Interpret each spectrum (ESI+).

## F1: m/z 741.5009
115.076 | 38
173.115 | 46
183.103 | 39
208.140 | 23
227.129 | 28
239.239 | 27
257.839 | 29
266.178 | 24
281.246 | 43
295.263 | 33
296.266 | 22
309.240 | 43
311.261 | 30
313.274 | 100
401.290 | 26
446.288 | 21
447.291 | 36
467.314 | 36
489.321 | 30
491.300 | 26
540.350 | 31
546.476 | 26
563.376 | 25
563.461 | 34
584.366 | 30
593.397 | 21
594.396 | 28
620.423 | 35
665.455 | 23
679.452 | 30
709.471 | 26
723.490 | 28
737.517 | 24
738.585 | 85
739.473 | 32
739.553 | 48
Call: Precursor loses H2O to 723.490, CH4O to 709.471. Fragments with one fitting formula: 115.076 C6H11O2+. tR 11.2 min.

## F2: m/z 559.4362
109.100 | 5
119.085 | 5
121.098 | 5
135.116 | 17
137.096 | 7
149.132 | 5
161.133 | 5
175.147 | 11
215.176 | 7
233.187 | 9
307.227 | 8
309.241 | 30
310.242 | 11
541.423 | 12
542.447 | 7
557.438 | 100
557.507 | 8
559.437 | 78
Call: Best ion formula, uncertain: C35H59O5+. tR 9.9 min.

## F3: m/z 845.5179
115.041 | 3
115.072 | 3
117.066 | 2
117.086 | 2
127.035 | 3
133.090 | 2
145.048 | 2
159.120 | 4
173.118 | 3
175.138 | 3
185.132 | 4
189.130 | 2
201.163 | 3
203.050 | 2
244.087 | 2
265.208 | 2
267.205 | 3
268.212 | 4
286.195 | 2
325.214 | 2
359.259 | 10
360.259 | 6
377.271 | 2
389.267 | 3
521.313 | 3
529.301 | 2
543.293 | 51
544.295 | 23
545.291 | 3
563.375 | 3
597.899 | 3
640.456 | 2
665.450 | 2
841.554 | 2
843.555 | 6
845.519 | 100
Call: Best ion formula, uncertain: C49H74NaO10+. tR 10.4 min.
Peak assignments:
173.118: C9H17O3+
185.132: C14H17+
201.163: C15H21+
325.214: C20H30NaO2+
359.259: C23H35O3+
377.271: C23H37O4+
521.313: C29H45O8+
545.291: C34H41O6+
665.450: C43H62NaO4+
845.519: C49H74NaO10+ (precursor)

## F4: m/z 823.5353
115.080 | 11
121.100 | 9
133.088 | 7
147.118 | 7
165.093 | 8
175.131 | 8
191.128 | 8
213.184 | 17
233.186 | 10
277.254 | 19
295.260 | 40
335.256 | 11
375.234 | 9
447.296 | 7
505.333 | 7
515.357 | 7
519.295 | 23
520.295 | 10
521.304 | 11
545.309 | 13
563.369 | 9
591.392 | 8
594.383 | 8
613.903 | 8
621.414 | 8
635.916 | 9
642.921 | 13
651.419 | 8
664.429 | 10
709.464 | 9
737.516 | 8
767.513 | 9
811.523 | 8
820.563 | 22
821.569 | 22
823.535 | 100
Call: Fragments with one fitting formula: 147.118 C11H15+. tR 11.0 min.

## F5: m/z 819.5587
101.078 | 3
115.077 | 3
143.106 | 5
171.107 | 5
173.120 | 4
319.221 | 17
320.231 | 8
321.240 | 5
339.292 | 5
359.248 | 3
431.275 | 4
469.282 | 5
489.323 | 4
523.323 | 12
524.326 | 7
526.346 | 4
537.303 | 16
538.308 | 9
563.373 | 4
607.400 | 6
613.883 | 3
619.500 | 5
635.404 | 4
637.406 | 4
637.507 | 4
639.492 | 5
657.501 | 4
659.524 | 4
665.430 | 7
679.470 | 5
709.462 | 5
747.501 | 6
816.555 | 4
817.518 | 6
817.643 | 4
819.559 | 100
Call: Precursor loses C6H10O5 to 657.501, C6H12O6 to 639.492. tR 10.9 min.

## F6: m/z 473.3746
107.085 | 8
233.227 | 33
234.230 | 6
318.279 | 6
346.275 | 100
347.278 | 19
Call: Best ion formula, uncertain: C29H49N2O3+. tR 7.9 min.
Peak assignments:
107.085: C8H11+
233.227: C17H29+
318.279: C21H36NO+
346.275: C22H36NO2+

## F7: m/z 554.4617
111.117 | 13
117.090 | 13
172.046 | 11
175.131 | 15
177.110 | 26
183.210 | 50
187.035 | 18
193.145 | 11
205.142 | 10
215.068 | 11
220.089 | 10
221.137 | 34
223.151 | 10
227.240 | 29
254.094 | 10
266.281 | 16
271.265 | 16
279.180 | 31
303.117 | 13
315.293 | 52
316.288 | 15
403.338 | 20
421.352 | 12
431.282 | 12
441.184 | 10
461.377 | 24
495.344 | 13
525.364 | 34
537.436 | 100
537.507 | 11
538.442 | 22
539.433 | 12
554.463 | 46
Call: Precursor loses NH3 to 537.436. Fragments with one fitting formula: 111.117 C8H15+. tR 8.2 min.

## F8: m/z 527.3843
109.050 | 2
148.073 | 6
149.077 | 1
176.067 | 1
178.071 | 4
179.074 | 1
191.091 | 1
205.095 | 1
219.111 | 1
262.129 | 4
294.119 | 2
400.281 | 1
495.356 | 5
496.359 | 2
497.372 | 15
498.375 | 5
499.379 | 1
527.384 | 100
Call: Precursor loses CH2O to 497.372, CH4O to 495.356. tR 7.9 min.

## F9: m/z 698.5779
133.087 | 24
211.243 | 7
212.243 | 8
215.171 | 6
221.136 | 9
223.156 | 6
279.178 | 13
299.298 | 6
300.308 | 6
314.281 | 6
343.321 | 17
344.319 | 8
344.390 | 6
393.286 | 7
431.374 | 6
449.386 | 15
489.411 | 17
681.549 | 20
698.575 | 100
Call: Precursor loses NH3 to 681.549. Fragments with one fitting formula: 133.087 C6H13O3+. tR 9.9 min.

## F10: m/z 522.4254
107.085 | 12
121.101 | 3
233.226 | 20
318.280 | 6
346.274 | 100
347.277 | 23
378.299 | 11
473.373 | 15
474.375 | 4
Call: Fragments with one fitting formula: 107.085 C8H11+. Ranked ion formulas (unconfirmed): C30H56N3O4+, score 0.11. tR 7.9 min.

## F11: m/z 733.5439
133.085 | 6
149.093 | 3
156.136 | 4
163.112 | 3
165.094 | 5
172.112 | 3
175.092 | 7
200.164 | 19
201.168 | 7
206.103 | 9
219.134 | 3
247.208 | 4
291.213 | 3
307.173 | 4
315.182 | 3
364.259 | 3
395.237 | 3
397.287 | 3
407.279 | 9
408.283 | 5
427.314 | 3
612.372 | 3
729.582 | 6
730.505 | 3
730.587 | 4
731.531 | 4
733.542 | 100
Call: Fragments with one fitting formula: 172.112 C12H14N+, 163.112 C11H15O+. tR 9.3 min.

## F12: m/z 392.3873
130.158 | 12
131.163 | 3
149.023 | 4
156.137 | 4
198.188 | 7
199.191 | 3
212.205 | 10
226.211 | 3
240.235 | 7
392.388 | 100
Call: Best ion formula, uncertain: C26H50NO+. This scan alone may not settle the call. tR 10.8 min.

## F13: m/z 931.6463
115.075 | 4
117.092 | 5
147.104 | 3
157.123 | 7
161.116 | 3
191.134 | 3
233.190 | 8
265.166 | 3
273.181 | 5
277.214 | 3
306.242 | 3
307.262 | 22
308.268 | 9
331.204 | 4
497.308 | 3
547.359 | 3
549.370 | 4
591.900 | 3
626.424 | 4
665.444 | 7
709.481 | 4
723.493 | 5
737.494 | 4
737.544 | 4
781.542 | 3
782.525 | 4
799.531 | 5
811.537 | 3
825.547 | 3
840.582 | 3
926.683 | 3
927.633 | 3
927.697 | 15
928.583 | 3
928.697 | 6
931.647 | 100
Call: Precursor loses C3H9NO2 to 840.582. Fragments with one fitting formula: 157.123 C9H17O2+, 117.092 C6H13O2+. tR 11.5 min.

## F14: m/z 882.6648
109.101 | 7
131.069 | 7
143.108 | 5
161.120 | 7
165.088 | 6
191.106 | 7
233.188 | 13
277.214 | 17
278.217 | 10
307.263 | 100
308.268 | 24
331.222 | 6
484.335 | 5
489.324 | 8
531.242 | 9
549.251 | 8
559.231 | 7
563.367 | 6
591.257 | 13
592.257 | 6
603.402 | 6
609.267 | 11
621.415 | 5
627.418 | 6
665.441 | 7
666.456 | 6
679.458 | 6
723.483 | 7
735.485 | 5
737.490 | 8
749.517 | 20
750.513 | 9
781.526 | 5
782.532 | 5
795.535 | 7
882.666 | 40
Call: Fragments with one fitting formula: 143.108 C8H15O2+, 109.101 C8H13+. tR 11.5 min.

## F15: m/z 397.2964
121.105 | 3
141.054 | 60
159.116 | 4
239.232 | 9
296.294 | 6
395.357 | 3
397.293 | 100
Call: Likely formula C23H40O5 ([M+H]+, ion C23H41O5+). tR 8.3 min.
Peak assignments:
141.054: C7H9O3+
159.116: C12H15+
397.293: C23H41O5+ (precursor)

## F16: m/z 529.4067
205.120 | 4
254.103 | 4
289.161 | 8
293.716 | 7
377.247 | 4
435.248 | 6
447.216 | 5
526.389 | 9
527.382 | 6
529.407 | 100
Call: Best ion formula, uncertain: C28H58NaO7+. Another ion of the same compound would help confirm this. tR 9.0 min.

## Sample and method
Organism: Cyanobacteria
Acquired on: maXis
Data set: Cyanobacteria Plate 32 33 34
